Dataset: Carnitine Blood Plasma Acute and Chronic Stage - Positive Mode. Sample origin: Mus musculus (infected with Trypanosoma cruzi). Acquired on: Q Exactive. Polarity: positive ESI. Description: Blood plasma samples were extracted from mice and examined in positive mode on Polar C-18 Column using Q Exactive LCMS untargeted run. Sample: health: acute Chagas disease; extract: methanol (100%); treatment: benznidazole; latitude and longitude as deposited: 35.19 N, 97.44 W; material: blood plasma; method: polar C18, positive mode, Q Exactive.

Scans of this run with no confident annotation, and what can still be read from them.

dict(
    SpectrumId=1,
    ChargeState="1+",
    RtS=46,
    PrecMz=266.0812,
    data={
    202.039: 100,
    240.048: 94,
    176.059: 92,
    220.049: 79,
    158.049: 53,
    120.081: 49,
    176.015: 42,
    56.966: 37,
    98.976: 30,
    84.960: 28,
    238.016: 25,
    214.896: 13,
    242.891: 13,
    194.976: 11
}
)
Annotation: Low-mass fragments fit 120.081 C8H10N+. Possible markers: 120.081 (phenylalanine immonium). Formula: undetermined. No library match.

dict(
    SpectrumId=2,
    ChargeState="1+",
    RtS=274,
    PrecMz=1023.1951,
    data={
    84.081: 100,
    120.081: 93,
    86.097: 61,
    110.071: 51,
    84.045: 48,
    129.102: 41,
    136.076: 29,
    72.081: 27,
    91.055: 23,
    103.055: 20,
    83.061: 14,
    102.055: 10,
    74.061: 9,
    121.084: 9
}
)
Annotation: Low-mass fragments fit 120.081 C8H10N+, 110.071 C5H8N3+, 103.055 C8H7+, 102.055 C4H8NO2+, 91.055 C7H7+, 86.097 C5H12N+, 84.081 C5H10N+, 84.045 C4H6NO+, 83.061 C4H7N2+, 74.061 C3H8NO+, 72.081 C4H10N+. Possible markers: 120.081 (phenylalanine immonium), 110.071 (histidine immonium), 91.055 (benzyl or tropylium). Formula: undetermined. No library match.

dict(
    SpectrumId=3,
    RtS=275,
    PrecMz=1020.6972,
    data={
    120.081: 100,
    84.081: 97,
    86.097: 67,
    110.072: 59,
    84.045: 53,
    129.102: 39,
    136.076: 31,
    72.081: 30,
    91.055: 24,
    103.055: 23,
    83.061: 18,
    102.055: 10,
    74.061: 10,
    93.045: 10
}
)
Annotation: Low-mass fragments fit 120.081 C8H10N+, 110.072 C5H8N3+, 103.055 C8H7+, 102.055 C4H8NO2+, 93.045 C5H5N2+, 91.055 C7H7+, 86.097 C5H12N+, 84.081 C5H10N+, 84.045 C4H6NO+, 83.061 C4H7N2+, 74.061 C3H8NO+, 72.081 C4H10N+. Possible markers: 120.081 (phenylalanine immonium), 110.072 (histidine immonium), 91.055 (benzyl or tropylium). Formula: undetermined. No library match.

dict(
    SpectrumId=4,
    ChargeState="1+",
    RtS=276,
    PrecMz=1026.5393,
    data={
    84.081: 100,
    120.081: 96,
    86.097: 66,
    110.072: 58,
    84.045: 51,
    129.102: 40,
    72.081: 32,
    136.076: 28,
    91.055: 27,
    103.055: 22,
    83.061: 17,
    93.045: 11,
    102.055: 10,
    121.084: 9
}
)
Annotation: Low-mass fragments fit 120.081 C8H10N+, 110.072 C5H8N3+, 103.055 C8H7+, 102.055 C4H8NO2+, 93.045 C5H5N2+, 91.055 C7H7+, 86.097 C5H12N+, 84.081 C5H10N+, 84.045 C4H6NO+, 83.061 C4H7N2+, 72.081 C4H10N+. Possible markers: 120.081 (phenylalanine immonium), 110.072 (histidine immonium), 91.055 (benzyl or tropylium). Formula: undetermined. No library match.

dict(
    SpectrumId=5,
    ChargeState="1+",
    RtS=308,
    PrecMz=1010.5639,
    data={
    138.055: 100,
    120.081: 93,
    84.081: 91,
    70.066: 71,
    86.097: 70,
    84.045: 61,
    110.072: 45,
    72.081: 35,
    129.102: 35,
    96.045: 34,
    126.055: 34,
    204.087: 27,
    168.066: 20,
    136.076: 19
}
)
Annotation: Low-mass fragments fit 120.081 C8H10N+, 110.072 C5H8N3+, 96.045 C5H6NO+, 86.097 C5H12N+, 84.081 C5H10N+, 84.045 C4H6NO+, 72.081 C4H10N+, 70.066 C4H8N+. Possible markers: 120.081 (phenylalanine immonium), 110.072 (histidine immonium), 86.097 (leucine or isoleucine immonium). Formula: undetermined. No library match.

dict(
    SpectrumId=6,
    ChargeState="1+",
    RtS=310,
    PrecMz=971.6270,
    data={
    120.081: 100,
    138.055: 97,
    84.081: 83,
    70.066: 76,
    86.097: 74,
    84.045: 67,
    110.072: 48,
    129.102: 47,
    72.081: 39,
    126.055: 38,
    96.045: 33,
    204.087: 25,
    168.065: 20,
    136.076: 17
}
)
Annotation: Low-mass fragments fit 126.055 C6H8NO2+, 120.081 C8H10N+, 110.072 C5H8N3+, 96.045 C5H6NO+, 86.097 C5H12N+, 84.081 C5H10N+, 84.045 C4H6NO+, 72.081 C4H10N+, 70.066 C4H8N+. Possible markers: 120.081 (phenylalanine immonium), 110.072 (histidine immonium), 86.097 (leucine or isoleucine immonium). Formula: undetermined. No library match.

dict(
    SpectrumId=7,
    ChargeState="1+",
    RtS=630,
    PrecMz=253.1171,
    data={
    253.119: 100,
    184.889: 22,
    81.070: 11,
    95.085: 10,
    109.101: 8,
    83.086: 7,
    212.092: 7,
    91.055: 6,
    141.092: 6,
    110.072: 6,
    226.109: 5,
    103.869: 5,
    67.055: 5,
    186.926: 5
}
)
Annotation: Low-mass fragments fit 141.092 C8H13O2+, 110.072 C5H8N3+, 109.101 C8H13+, 95.085 C7H11+, 91.055 C7H7+, 83.086 C6H11+, 81.070 C6H9+, 67.055 C5H7+. Possible markers: 110.072 (histidine immonium), 91.055 (benzyl or tropylium). Formula: undetermined. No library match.

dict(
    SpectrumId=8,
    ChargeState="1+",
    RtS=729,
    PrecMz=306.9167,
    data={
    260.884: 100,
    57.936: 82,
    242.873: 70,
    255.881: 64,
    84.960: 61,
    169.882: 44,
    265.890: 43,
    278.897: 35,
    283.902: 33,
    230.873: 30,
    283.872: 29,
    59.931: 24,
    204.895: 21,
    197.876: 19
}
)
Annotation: Likely inorganic or metal-containing ion.
